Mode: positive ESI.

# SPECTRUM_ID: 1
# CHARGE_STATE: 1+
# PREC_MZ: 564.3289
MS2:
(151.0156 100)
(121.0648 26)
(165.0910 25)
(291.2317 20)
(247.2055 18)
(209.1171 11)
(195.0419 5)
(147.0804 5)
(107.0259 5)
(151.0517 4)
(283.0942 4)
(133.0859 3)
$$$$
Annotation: Formula candidates: C27H51NO9P+, score 0.73. The first would be C27H50NO9P as [M+H]+. Assuming C27H51NO9P+: fragment formulas: 291.2317 C19H31O2+, 247.2055 C17H27O+, 209.1171 C12H17O3+, 195.0419 C6H12O5P+, 165.0910 C10H13O2+, 151.0517 C5H12O3P+, 151.0156 C4H8O4P+, 147.0804 C10H11O+, 121.0648 C8H9O+. Observed at 1069 s.

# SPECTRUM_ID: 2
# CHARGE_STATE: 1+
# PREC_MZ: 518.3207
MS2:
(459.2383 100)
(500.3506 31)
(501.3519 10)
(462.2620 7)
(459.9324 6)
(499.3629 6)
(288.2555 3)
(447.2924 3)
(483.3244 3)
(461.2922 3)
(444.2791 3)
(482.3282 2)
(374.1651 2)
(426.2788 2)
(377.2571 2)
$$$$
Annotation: Best ion formula, uncertain: C24H50NNaO7P+. Observed at 1076 s.

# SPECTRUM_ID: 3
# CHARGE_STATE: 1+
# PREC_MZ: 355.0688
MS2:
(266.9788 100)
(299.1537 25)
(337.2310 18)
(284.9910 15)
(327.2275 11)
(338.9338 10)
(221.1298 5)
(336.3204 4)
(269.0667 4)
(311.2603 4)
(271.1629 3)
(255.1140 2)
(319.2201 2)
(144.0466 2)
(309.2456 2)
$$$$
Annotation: Reads as siloxane background ion. This scan alone may not settle the call. Observed at 1079 s.

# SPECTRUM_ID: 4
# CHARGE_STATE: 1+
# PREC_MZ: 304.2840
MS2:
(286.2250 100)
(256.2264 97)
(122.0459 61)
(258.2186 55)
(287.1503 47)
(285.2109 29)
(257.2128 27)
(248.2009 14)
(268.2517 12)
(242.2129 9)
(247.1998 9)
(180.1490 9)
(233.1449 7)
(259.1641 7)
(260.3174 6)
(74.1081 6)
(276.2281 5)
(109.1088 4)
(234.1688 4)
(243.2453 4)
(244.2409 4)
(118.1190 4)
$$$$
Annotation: Best ion formula, uncertain: C17H38NO3+. Some main peaks are unassigned, so the spectrum may be mixed. Observed at 1080 s.

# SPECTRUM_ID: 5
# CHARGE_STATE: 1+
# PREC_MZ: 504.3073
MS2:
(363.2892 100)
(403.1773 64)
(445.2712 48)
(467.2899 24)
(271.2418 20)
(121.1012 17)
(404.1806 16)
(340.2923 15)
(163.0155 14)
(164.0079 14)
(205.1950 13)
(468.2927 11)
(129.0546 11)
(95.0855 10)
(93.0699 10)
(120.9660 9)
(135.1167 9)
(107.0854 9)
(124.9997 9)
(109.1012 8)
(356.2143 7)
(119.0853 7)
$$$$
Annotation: Best ion formula, uncertain: C25H47NO7P+. Class: Glycerophospholipids. This scan alone may not settle the call. Observed at 1082 s.
Peak formulas, by exact mass: m/z 93.0699 C7H9+ | m/z 95.0855 C7H11+ | m/z 107.0854 C8H11+ | m/z 109.1012 C8H13+ | m/z 119.0853 C9H11+ | m/z 121.1012 C9H13+ | m/z 124.9997 C2H6O4P+ | m/z 129.0546 C6H9O3+ | m/z 135.1167 C10H15+ | m/z 163.0155 C5H8O4P+ | m/z 205.1950 C15H25+ | m/z 271.2418 C20H31+ | m/z 363.2892 C23H39O3+ (loss of C2H8NO4P) | m/z 445.2712 C23H42O6P+ (loss of C2H5NO)

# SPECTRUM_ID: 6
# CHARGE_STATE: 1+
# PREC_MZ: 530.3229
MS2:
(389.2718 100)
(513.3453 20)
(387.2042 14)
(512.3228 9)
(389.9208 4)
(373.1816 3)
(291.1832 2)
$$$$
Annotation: Composition C27H49NO7P+; not identified further. This scan alone may not settle the call. Observed at 1084 s.

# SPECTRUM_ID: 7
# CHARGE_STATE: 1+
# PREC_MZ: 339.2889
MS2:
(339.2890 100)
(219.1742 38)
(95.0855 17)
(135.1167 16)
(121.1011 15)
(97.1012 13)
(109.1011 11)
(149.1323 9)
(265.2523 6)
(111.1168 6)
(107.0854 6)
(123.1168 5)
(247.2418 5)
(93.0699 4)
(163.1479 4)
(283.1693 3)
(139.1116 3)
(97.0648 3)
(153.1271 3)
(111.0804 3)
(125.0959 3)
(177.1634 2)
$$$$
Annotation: Composition C21H39O3+; not identified further. Observed at 1091 s.
Peak formulas, by exact mass: m/z 93.0699 C7H9+ | m/z 95.0855 C7H11+ | m/z 97.0648 C6H9O+ | m/z 97.1012 C7H13+ | m/z 107.0854 C8H11+ | m/z 109.1011 C8H13+ | m/z 111.0804 C7H11O+ | m/z 111.1168 C8H15+ | m/z 121.1011 C9H13+ | m/z 123.1168 C9H15+ | m/z 125.0959 C8H13O+ | m/z 135.1167 C10H15+ | m/z 139.1116 C9H15O+ | m/z 149.1323 C11H17+ (loss of C10H22O3) | m/z 153.1271 C10H17O+ (loss of C11H22O2) | m/z 163.1479 C12H19+ (loss of C9H20O3) | m/z 177.1634 C13H21+ (loss of C8H18O3) | m/z 247.2418 C18H31+ (loss of C3H8O3) | m/z 265.2523 C18H33O+ (loss of C3H6O2) | m/z 339.2890 C21H39O3+ (precursor)

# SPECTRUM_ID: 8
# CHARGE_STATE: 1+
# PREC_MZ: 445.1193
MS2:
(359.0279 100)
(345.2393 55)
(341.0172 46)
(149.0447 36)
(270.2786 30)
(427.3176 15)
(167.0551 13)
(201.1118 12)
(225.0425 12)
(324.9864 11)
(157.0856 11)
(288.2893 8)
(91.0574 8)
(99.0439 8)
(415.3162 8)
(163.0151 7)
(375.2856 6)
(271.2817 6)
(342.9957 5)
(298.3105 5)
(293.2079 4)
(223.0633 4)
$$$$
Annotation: Reads as siloxane background ion. Observed at 1093 s.

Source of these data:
Organism: Homo sapiens
Instrument: LTQ Orbitrap Velos
Preparation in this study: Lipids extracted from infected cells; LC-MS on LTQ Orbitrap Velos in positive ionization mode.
This injection: treatment: icSARS-CoV delta ORF6 mutant infection; dose: MOI 5; time: 12 h post-infection; method: lipidomics, positive ionization, LTQ Orbitrap Velos; material: cells; strain: 2B4
Dataset: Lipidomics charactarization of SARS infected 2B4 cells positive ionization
